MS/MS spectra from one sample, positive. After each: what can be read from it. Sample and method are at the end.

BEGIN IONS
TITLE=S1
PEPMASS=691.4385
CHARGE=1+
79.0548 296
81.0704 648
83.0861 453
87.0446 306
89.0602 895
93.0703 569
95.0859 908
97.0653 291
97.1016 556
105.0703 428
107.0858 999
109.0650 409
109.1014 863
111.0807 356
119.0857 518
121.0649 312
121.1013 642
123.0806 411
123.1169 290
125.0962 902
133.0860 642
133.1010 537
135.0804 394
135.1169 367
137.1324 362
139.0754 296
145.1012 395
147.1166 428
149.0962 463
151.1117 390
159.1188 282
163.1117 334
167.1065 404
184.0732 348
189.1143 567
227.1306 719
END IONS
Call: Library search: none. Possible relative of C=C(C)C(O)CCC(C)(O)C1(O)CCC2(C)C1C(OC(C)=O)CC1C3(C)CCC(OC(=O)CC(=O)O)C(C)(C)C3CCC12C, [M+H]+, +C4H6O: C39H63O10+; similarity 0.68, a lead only. Formula: undetermined. By mass alone: 107.0858 C8H11+, 95.0859 C7H11+, 89.0602 C4H9O2+. Possible markers: 89.0602 (polyethylene glycol unit). RT = 312 s

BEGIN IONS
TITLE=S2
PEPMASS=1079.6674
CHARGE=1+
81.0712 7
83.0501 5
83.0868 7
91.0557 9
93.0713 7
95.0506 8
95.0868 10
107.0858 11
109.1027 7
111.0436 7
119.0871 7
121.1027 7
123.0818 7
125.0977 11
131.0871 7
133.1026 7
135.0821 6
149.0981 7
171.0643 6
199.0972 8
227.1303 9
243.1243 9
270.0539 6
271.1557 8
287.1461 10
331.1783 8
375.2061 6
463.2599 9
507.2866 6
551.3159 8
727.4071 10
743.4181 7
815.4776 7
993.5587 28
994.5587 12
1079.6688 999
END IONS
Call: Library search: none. Formula: undetermined. By mass alone: 107.0858 C8H11+, 83.0501 C5H7O+. RT = 321 s

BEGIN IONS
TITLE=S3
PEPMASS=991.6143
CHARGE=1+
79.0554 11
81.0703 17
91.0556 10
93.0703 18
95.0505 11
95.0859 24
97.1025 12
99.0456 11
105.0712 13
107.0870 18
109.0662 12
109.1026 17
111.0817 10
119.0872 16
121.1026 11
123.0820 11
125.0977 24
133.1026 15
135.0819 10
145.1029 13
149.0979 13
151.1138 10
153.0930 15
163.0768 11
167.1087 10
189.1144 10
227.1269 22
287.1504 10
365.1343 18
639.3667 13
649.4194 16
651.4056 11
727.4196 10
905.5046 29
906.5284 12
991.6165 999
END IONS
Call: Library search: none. Formula: undetermined. By mass alone: 95.0859 C7H11+, 93.0703 C7H9+, 81.0703 C6H9+. RT = 322 s

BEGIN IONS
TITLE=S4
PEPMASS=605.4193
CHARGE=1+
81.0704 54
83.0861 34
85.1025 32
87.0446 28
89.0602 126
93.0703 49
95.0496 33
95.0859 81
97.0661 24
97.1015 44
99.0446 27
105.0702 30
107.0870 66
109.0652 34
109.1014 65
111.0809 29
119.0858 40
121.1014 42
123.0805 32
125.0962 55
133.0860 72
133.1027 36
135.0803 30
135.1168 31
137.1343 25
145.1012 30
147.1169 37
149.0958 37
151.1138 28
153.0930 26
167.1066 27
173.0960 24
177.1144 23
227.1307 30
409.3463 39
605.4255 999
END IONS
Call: Tentatively Polidocanol, CCCCCCCCCCCCOCCOCCOCCOCCOCCOCCOCCOCCOCCO or a related isomer (C30H62O10, [M+Na]+). Another ion of the same compound would help confirm this. Confidence 0.53. RT = 323 s

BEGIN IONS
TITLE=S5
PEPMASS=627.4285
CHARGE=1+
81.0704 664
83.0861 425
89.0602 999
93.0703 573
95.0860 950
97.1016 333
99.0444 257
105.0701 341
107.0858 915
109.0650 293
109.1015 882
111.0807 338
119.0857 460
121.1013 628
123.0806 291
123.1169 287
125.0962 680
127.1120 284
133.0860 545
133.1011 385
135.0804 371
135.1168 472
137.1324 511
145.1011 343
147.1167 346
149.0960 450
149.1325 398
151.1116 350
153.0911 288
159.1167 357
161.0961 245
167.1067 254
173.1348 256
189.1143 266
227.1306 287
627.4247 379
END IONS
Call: Tentative composition C38H59O7+. Confidence 0.85. RT = 324 s

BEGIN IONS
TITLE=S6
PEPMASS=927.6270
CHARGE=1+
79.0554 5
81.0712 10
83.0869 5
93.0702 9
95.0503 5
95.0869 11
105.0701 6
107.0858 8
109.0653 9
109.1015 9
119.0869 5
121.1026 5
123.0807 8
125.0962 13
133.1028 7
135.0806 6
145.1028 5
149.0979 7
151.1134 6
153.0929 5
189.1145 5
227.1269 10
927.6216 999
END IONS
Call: Tentative composition C45H92NaO17+. Another ion of the same compound would help confirm this. RT = 325 s

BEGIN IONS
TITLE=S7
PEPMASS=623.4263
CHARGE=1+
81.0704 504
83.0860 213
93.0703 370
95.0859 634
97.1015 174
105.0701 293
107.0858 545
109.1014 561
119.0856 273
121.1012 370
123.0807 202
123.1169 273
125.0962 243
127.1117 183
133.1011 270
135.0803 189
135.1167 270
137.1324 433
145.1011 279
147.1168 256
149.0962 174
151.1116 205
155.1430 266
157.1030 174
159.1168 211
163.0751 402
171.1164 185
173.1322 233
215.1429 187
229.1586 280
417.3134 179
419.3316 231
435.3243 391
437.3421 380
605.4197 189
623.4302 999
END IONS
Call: Tentative composition C39H59O6+. Confidence 0.58. RT = 338 s

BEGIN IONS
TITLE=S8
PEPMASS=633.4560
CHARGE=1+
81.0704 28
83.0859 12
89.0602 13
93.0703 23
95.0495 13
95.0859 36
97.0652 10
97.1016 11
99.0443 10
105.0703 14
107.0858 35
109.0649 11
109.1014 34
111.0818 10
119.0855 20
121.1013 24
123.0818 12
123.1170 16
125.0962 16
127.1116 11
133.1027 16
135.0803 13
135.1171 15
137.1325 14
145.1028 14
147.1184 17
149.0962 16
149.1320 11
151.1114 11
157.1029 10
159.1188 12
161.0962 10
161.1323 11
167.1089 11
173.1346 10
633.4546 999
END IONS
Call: Ion C32H66NaO10+, likely [M+Na]+ of C32H66O10; structure open. Class: Organooxygen compounds. Another ion of the same compound would help confirm this. Confidence 0.86. RT = 338 s

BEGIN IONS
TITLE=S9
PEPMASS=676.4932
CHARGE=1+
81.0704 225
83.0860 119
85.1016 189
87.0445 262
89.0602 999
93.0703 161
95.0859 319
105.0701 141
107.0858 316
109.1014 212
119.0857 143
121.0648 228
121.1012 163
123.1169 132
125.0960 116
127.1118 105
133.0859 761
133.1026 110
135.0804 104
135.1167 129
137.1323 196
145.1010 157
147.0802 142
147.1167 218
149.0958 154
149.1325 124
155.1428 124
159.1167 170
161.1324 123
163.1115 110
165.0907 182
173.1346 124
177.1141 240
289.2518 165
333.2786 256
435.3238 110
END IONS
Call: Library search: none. Ranked ion formulas (unconfirmed): C36H71NO8P+ (score 0.37, explains 100%). By mass alone: 107.0858 C8H11+, 95.0859 C7H11+, 89.0602 C4H9O2+. Possible markers: 89.0602 (polyethylene glycol unit). RT = 342 s

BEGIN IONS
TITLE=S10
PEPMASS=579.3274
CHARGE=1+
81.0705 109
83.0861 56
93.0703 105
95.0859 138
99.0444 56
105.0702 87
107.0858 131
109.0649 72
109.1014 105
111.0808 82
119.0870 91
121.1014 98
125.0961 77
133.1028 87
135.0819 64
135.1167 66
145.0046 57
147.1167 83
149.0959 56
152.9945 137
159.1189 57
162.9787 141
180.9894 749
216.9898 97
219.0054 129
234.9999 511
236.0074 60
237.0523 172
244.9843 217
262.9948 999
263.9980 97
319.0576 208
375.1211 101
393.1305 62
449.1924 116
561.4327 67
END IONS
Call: Ion C28H52O10P+, likely [M+H]+ of C28H51O10P; structure open. This scan alone may not settle the call. Confidence 0.70. RT = 348 s.
Structure candidates for C28H51O10P [M+H]+, most likely first: CCCCOC(=O)CC(C(=O)OCCCC)P(=O)(OCCCC)C(CC(=O)OCCCC)C(=O)OCCCC (in silico): 0.11; other: 0.89

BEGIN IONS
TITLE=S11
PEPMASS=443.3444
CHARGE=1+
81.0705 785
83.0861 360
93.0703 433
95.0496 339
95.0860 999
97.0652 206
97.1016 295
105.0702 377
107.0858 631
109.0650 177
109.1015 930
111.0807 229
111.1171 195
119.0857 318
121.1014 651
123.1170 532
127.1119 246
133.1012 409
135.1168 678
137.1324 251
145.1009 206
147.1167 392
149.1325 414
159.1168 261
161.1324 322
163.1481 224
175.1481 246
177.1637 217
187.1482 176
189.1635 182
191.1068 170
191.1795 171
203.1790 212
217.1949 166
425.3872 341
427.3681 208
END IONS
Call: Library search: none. Formula: undetermined. By mass alone: 109.1015 C8H13+, 95.0860 C7H11+, 81.0705 C6H9+. RT = 351 s

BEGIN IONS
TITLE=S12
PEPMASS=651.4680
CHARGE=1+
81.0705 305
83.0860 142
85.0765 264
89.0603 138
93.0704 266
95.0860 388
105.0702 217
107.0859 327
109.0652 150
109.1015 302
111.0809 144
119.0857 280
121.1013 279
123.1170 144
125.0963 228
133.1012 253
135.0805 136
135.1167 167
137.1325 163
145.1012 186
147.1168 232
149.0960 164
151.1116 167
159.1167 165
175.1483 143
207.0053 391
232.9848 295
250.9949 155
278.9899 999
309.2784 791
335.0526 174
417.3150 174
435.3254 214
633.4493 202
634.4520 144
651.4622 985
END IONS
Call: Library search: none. Formula: undetermined. By mass alone: 107.0859 C8H11+, 95.0860 C7H11+, 81.0705 C6H9+. RT = 351 s

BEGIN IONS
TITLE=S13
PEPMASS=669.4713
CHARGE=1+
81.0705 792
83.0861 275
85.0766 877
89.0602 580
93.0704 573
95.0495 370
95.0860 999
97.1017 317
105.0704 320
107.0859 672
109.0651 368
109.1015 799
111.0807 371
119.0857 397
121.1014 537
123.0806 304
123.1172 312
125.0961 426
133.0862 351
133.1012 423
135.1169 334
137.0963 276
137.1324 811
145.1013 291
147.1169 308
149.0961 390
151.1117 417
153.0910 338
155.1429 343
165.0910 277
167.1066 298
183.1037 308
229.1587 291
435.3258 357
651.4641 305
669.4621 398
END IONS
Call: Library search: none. Ranked ion formulas (unconfirmed): C36H65N2O9+ (score 0.08, explains 96%). Losses from the precursor: H2O to 651.4641. By mass alone: 137.1324 C10H17+, 95.0860 C7H11+, 85.0766 C4H9N2+. RT = 351 s

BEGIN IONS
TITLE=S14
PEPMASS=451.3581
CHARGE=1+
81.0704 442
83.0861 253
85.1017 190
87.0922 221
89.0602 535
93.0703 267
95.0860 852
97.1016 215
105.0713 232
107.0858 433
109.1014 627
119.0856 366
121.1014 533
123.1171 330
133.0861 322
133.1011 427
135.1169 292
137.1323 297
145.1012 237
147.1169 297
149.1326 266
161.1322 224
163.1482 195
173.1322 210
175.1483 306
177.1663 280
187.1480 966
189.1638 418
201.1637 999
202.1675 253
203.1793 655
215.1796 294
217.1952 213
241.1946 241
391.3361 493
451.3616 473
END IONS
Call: [M+H-H2O]+ of C31H48O3, probably methyl betulonate, C=C(C)C1CCC2(C(=O)OC)CCC3(C)C(CCC4C5(C)CCC(=O)C(C)(C)C5CCC43C)C12. Class: Prenol lipids. Confidence 0.71. RT = 356 s.
Structure candidates for C31H48O3 [M+H-H2O]+, most likely first: methyl betulonate, C=C(C)C1CCC2(C(=O)OC)CCC3(C)C(CCC4C5(C)CCC(=O)C(C)(C)C5CCC43C)C12: 0.71; other: 0.29

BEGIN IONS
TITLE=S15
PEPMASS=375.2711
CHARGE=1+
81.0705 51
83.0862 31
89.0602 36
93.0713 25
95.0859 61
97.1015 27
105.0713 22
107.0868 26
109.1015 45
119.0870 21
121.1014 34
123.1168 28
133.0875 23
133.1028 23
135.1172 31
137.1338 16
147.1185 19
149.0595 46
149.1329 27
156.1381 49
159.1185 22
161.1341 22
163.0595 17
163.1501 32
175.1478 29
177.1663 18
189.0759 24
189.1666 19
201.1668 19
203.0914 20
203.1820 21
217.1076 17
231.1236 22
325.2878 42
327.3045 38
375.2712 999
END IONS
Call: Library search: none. Formula: undetermined. By mass alone: 109.1015 C8H13+, 95.0859 C7H11+, 81.0705 C6H9+. RT = 357 s

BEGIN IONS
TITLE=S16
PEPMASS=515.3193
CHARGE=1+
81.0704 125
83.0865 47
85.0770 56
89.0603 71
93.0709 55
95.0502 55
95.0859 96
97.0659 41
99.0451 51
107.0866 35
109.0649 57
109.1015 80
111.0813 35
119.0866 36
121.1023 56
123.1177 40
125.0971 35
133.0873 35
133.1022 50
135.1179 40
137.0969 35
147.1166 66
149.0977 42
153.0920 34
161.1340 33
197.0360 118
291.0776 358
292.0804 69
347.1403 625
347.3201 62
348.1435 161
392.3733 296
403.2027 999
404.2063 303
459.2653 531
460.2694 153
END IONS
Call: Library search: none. Formula: undetermined. By mass alone: 109.1015 C8H13+, 95.0859 C7H11+, 81.0704 C6H9+. RT = 358 s

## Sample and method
Source given for the study: drinking fountain
Instrument: Q Exactive
Preparation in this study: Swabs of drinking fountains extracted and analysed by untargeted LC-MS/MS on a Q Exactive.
Material: drinking fountain swab
Setting: public drinking fountain
Data set: Wide MS Course Human Habitat Group 5
